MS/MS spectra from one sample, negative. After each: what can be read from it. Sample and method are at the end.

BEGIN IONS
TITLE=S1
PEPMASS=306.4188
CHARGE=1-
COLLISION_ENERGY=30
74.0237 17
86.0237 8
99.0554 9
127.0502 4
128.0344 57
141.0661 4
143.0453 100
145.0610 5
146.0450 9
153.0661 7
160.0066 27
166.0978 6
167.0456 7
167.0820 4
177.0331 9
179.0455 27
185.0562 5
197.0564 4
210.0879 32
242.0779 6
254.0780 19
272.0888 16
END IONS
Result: No annotation. The spectrum may be mixed. RT = 10.7 min

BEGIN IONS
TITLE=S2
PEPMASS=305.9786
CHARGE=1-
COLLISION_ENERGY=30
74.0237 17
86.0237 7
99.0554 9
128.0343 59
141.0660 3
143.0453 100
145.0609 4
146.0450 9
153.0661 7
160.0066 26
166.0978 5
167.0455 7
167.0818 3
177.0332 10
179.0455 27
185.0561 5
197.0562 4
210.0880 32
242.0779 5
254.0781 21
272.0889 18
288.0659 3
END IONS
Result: Unassigned. The spectrum may be mixed. RT = 10.7 min

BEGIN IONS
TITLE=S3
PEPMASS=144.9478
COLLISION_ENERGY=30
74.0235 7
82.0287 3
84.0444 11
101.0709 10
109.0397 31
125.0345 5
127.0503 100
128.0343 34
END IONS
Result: Not annotated. The spectrum may be mixed. RT = 10.7 min

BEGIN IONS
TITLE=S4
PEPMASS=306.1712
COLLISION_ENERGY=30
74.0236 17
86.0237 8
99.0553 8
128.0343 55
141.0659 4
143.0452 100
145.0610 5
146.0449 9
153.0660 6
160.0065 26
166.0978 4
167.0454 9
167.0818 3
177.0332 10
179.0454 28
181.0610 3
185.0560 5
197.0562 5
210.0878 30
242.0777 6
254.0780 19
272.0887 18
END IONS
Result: Not annotated. The spectrum may be mixed. RT = 10.7 min

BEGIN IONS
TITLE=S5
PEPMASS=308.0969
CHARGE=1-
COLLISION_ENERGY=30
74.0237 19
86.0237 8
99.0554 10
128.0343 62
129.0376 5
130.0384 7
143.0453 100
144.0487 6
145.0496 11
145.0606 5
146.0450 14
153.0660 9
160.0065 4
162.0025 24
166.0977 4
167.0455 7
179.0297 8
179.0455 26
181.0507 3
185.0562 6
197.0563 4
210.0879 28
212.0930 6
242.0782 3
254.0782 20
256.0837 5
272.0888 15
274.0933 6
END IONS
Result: Precursor loses C6H12O6 to 128.0343. The spectrum may be mixed. RT = 10.8 min

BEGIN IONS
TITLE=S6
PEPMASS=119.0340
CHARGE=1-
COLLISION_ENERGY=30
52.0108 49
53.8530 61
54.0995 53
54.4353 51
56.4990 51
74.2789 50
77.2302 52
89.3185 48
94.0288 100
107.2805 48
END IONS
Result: Best ion formula, uncertain: C4H7O4-. A better scan would help confirm this. Much of the strong signal is not assigned to this ion. RT = 10.8 min

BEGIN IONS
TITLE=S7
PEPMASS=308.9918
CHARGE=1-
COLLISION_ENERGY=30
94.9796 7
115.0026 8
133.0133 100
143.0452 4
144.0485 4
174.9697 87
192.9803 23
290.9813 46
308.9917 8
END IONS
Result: Candidate ion formulas, none certain: C9H9O10S- 0.74. The first would be C9H10O10S as [M-H]-. Assuming C9H9O10S-: fragment formulas: 290.9813 C9H7O9S-, 192.9803 C5H5O6S-, 174.9697 C5H3O5S-, 133.0133 C4H5O5-, 115.0026 C4H3O4-, 94.9796 CH3O3S-. RT = 10.8 min

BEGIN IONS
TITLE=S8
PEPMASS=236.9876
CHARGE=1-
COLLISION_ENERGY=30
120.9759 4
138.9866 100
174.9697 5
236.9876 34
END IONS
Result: Likely inorganic or metal-containing ion. Confidence 0.80. RT = 10.8 min

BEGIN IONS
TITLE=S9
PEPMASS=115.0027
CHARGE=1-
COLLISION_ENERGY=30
71.0128 100 C3H3O2- (CO2 lost)
115.0027 18 precursor
END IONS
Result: [M-H]- of C4H4O4; best candidate, uncertain: Fumaric acid, O=C(O)C=CC(=O)O. A better scan would help confirm this. Confidence 0.53. RT = 10.8 min.
Structure candidates for C4H4O4 [M-H]-, most likely first: Fumaric acid, O=C(O)C=CC(=O)O, p=0.53 | 5,5-dihydroxyfuran-2-one, O=C1C=CC(O)(O)O1, p=0.04 | none of these, p=0.43

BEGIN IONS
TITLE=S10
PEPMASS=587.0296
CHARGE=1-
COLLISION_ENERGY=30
78.9579 39 O3P-
96.9685 18 H2O4P-
180.9068 5
198.9173 29 C2HO7P2-
211.0006 12
216.9283 3
240.9281 35
241.0115 39
252.9284 3
280.0223 8
282.9385 7
294.9385 5
302.0048 4
312.9494 47
323.0283 100
342.9602 13
360.9706 43
363.9595 6
381.9713 13 C10H10NO11P2-
402.9809 12
406.9663 12
423.9823 7 C12H12NO12P2-
424.9769 47
453.9923 8
466.9870 11
544.0226 5 C14H21NNaO16P2- (HNCO lost)
587.0285 7 precursor
END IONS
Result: Likely Uridine diphosphate glucose, O=c1nc(O)ccn1C1OC(COP(=O)(O)OP(=O)(O)OC2OC(CO)C(O)C(O)C2O)C(O)C1O or a close isomer (C15H24N2O17P2, [M+Na-2H]-). Class: Pyrimidine nucleotides. This ion alone may not settle the call. Confidence 0.83. RT = 10.8 min

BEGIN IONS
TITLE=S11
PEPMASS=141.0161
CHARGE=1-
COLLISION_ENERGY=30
59.0127 100 C2H3O2- (C2H3NaO2 lost)
END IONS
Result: C4H6NaO4-; most likely C4H8O4 as [M+Na-2H]-. No structure assigned. This ion alone may not settle the call. Confidence 0.81. RT = 10.8 min

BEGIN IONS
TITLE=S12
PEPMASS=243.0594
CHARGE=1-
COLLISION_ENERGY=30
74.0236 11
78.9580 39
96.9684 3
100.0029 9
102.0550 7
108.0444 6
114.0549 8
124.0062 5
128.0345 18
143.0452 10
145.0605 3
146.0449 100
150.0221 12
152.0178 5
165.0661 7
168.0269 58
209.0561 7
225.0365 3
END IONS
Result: Precursor loses C2H5NO2 to 168.0269. RT = 10.8 min

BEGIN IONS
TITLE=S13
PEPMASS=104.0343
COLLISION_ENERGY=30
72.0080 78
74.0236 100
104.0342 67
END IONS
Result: Candidate ion formulas, none certain: C3H6NO3- 0.69. The first would be C3H7NO3 as [M-H]-. Assuming C3H6NO3-: main product ions: 74.0236 C2H4NO2-, 72.0080 C2H2NO2-. Precursor loses CH2O to 74.0236, CH4O to 72.0080. RT = 10.9 min

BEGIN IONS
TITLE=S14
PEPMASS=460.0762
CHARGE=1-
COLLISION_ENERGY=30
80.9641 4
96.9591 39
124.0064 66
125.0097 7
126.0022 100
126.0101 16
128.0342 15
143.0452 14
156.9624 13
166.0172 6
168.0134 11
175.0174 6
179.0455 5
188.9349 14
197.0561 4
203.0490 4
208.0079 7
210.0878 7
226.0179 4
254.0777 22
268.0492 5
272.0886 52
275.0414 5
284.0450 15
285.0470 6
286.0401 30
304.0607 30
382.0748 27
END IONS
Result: Precursor loses C6H8O6 to 284.0450. RT = 10.9 min

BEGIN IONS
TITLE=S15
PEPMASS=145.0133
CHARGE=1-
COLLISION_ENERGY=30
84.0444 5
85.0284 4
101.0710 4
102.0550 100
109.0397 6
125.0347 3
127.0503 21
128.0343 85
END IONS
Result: Unassigned. The spectrum may be mixed. RT = 10.9 min

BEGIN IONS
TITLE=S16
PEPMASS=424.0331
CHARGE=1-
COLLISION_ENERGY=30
78.9580 100 O3P-
388.0118 9 C11H11N5O7PS- (2 H2O lost)
406.0224 30 C11H13N5O8PS- (H2O lost)
END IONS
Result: C11H15N5O9PS-; most likely C11H16N5O9PS as [M-H]-. No structure assigned. Confidence 0.73. RT = 10.9 min.
Structure candidates for C11H16N5O9PS [M-H]-, most likely first: Nc1ncnc2c1ncn2C1OC(COP(=O)(O)CS(=O)(=O)O)C(O)C1O, p=0.21 | Nc1ncnc2c1ncn2C1OC(COS(=O)(=O)CP(=O)(O)O)C(O)C1O (in silico), p=0.03 | none of these, p=0.76

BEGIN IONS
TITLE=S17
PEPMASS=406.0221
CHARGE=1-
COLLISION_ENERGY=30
78.9580 100 O3P-
406.0226 11 precursor
END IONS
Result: Best ion formula, uncertain: C11H13N5O8PS-. This ion alone may not settle the call. Confidence 0.72. RT = 11.0 min

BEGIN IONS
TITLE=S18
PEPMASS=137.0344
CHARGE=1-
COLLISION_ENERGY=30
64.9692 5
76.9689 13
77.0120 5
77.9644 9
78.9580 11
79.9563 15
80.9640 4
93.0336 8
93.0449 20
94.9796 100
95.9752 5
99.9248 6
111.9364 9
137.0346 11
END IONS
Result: Ion formula C6H5N2O2-; adduct and structure open. May be an in-source fragment. The spectrum may be mixed. RT = 11.0 min

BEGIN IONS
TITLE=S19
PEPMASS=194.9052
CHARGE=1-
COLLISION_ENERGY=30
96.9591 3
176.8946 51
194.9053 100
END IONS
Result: Likely inorganic or metal-containing ion. A better scan would help confirm this. Confidence 0.78. RT = 11.0 min

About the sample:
Organism or sample type: Mus musculus
Acquired on: Thermo Q Exactive HF-X Orbitrap
Genotype: wild type
Material: Liver
Treatment: fed (control)
Extract: acetonitrile/methanol/water 4/4/2
Method: HILIC negative mode
Dataset: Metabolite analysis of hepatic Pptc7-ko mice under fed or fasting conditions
